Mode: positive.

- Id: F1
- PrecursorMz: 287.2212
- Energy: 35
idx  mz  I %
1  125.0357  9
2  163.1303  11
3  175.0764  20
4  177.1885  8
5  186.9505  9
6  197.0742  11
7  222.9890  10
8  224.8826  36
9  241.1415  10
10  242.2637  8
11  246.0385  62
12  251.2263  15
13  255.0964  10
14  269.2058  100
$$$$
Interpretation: Ion formula probably C16H31O4+. Some main peaks are unassigned, so the spectrum may be mixed. RT = 3092 s

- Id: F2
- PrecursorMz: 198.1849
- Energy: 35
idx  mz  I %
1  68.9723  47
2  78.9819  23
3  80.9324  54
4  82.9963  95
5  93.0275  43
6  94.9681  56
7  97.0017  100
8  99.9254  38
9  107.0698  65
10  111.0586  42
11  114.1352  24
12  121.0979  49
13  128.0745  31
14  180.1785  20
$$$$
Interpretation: Formula: undetermined. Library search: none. The spectrum may be mixed. RT = 3042 s

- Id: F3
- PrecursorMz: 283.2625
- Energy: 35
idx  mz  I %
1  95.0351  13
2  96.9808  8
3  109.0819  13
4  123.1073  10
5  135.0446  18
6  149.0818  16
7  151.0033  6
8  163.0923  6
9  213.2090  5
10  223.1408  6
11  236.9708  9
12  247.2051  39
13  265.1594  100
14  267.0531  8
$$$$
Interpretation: Ion formula probably C18H35O2+. A better scan would help confirm this. Some main peaks are unassigned, so the spectrum may be mixed. RT = 3028 s

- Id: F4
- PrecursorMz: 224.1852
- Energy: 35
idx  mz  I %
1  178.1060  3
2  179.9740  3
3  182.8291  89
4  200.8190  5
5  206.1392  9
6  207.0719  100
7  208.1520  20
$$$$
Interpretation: Ion formula probably C10H26NO4+. This ion alone may not settle the call. Some main peaks are unassigned, so the spectrum may be mixed. RT = 3083 s

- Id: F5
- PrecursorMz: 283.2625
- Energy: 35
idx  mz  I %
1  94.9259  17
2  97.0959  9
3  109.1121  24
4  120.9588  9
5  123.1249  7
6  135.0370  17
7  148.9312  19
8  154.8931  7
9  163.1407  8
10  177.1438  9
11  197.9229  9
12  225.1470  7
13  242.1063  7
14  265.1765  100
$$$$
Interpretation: Composition C18H35O2+; not identified further. A better scan would help confirm this. Some main peaks are unassigned, so the spectrum may be mixed. The spectrum may be mixed. RT = 3058 s

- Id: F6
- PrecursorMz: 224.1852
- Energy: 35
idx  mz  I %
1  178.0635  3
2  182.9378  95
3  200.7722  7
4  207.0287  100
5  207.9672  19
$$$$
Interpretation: Ion formula probably C10H26NO4+. This ion alone may not settle the call. Some main peaks are unassigned, so the spectrum may be mixed. The spectrum may be mixed. RT = 3080 s

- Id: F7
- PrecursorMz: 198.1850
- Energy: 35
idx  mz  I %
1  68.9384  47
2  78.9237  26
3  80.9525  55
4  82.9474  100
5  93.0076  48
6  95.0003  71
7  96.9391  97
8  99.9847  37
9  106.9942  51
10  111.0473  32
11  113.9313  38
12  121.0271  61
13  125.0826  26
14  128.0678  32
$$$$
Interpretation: Ion formula probably C12H24NO+. Some main peaks are unassigned, so the spectrum may be mixed. RT = 3092 s

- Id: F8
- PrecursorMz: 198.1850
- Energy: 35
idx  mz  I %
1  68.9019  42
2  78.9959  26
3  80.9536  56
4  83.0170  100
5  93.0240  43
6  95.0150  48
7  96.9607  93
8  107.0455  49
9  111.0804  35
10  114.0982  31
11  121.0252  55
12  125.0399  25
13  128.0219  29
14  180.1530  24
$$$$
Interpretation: Ion formula probably C12H24NO+. Some main peaks are unassigned, so the spectrum may be mixed. RT = 3069 s

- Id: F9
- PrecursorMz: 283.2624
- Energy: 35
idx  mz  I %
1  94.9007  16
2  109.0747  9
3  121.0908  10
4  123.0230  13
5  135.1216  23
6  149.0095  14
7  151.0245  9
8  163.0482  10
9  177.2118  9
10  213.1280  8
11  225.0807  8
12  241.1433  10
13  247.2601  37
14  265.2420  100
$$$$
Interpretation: Ion formula probably C18H35O2+. A better scan would help confirm this. Some main peaks are unassigned, so the spectrum may be mixed. RT = 3079 s

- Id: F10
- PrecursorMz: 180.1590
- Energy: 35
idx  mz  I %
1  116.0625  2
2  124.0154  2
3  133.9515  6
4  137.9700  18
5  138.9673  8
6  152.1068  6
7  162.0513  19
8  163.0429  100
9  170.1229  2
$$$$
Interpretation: Ion formula probably C8H22NO3+. This ion alone may not settle the call. Some main peaks are unassigned, so the spectrum may be mixed. The spectrum may be mixed. RT = 3100 s

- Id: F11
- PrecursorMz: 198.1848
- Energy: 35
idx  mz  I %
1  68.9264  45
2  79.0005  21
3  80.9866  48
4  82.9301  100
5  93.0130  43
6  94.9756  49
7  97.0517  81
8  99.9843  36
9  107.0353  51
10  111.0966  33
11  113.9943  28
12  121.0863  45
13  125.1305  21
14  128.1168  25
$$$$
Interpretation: Formula: undetermined. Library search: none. The spectrum may be mixed. RT = 2994 s

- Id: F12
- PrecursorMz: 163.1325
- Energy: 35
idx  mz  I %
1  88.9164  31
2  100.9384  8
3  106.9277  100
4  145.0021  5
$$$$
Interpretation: Ion formula probably C8H19O3+. A better scan would help confirm this. Some main peaks are unassigned, so the spectrum may be mixed. RT = 3101 s

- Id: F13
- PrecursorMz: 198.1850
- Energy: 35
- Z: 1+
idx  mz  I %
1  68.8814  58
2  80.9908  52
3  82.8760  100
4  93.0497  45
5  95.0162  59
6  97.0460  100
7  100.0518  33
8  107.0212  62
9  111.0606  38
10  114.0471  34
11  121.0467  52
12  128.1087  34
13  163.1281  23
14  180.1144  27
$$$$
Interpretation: Ion formula probably C12H24NO+. Some main peaks are unassigned, so the spectrum may be mixed. RT = 3016 s

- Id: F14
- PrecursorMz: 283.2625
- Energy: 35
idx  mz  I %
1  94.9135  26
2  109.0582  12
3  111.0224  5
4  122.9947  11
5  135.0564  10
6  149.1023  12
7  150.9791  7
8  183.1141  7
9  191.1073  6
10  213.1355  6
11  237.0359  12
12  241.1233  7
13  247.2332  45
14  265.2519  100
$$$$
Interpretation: Ion C18H35O2+, likely [M+H]+ of C18H34O2; structure open. Some main peaks are unassigned, so the spectrum may be mixed. RT = 3033 s

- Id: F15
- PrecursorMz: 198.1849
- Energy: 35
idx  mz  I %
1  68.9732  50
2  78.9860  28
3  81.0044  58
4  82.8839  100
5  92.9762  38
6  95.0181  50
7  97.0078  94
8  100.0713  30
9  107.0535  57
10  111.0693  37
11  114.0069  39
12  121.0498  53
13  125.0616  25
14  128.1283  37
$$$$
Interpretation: Ion formula probably C12H24NO+. Some main peaks are unassigned, so the spectrum may be mixed. The spectrum may be mixed. RT = 3117 s

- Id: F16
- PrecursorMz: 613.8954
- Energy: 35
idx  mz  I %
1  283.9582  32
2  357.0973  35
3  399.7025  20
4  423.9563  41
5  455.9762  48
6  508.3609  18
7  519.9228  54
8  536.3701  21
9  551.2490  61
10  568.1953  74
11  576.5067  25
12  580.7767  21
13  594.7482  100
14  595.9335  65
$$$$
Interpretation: Reads as inorganic or metal-containing ion. Estimated probability 0.65. The spectrum may be mixed. RT = 2973 s

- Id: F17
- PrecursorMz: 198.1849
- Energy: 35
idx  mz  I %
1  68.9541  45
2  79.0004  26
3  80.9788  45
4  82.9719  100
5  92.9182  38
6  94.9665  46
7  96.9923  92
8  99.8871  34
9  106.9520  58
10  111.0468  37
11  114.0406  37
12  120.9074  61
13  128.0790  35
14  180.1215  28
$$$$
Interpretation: Ion formula probably C12H24NO+. Some main peaks are unassigned, so the spectrum may be mixed. RT = 3019 s

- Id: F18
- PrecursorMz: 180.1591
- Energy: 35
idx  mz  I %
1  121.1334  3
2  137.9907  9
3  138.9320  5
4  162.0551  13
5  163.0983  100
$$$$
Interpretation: Ion formula probably C8H22NO3+. This ion alone may not settle the call. Some main peaks are unassigned, so the spectrum may be mixed. RT = 3102 s

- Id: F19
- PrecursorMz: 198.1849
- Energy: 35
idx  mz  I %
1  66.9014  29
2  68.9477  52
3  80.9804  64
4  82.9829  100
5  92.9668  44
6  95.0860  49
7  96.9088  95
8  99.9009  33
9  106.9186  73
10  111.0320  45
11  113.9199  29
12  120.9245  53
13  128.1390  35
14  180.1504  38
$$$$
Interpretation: Ion formula probably C12H24NO+. Some main peaks are unassigned, so the spectrum may be mixed. The spectrum may be mixed. RT = 3071 s

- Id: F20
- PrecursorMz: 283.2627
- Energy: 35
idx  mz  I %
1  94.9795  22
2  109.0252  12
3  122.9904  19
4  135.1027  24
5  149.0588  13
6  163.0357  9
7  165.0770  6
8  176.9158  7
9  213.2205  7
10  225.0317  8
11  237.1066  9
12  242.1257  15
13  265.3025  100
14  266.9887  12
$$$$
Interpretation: Composition C18H35O2+; not identified further. A better scan would help confirm this. Some main peaks are unassigned, so the spectrum may be mixed. RT = 3056 s

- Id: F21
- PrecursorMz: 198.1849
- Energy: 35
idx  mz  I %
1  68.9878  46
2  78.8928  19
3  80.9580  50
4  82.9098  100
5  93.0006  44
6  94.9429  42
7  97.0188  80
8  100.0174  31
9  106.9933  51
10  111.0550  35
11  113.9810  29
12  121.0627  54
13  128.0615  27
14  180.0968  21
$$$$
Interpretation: Ion formula probably C12H24NO+. Some main peaks are unassigned, so the spectrum may be mixed. RT = 2991 s

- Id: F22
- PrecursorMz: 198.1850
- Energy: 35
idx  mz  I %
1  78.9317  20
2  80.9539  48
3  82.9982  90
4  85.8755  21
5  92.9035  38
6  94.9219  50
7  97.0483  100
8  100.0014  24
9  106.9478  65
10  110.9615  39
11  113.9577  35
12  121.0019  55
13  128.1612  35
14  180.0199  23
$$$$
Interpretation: Ion formula probably C12H24NO+. Some main peaks are unassigned, so the spectrum may be mixed. RT = 3046 s

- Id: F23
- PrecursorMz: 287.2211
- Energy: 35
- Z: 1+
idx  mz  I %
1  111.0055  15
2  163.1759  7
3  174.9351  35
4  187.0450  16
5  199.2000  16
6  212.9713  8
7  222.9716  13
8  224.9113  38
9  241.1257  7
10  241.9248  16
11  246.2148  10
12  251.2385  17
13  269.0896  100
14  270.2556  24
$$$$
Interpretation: Ion formula probably C16H31O4+. A better scan would help confirm this. Some main peaks are unassigned, so the spectrum may be mixed. RT = 3090 s

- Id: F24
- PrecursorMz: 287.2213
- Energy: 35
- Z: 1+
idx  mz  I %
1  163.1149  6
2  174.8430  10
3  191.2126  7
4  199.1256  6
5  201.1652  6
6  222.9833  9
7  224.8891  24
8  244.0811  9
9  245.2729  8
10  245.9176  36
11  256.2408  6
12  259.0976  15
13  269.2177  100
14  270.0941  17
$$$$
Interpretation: Ion formula probably C16H31O4+. Some main peaks are unassigned, so the spectrum may be mixed. RT = 3067 s

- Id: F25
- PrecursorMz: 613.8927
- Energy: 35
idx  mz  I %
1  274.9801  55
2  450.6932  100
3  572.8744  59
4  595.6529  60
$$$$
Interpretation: Reads as inorganic or metal-containing ion. Estimated probability 0.65. The spectrum may be mixed. RT = 3010 s

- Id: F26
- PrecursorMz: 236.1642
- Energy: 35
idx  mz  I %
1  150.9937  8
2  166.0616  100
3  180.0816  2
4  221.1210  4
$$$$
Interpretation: Ion formula probably C14H22NO2+. Some main peaks are unassigned, so the spectrum may be mixed. RT = 3035 s

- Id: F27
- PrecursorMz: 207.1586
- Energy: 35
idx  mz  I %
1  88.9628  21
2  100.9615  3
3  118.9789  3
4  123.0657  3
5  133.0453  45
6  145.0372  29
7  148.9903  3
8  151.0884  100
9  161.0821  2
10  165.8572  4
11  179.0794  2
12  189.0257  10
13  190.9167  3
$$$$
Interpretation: Ion formula probably C10H23O4+. A better scan would help confirm this. Some main peaks are unassigned, so the spectrum may be mixed. The spectrum may be mixed. RT = 3068 s

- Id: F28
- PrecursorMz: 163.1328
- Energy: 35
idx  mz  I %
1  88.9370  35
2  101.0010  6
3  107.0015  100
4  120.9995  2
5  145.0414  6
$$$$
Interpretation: Ion formula probably C8H19O3+. Some main peaks are unassigned, so the spectrum may be mixed. The spectrum may be mixed. RT = 3099 s

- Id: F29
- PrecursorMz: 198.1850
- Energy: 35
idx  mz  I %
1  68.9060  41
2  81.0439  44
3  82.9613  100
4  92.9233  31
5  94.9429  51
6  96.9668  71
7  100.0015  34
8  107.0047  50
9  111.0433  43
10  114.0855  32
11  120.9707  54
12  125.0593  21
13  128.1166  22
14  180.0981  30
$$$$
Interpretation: Ion formula probably C12H24NO+. Some main peaks are unassigned, so the spectrum may be mixed. RT = 3097 s

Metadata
Mass spectrometer: LTQ-FT (Thermo Fisher Scientific)
Sample: blank injection
Study: LC-MS analysis of parsley
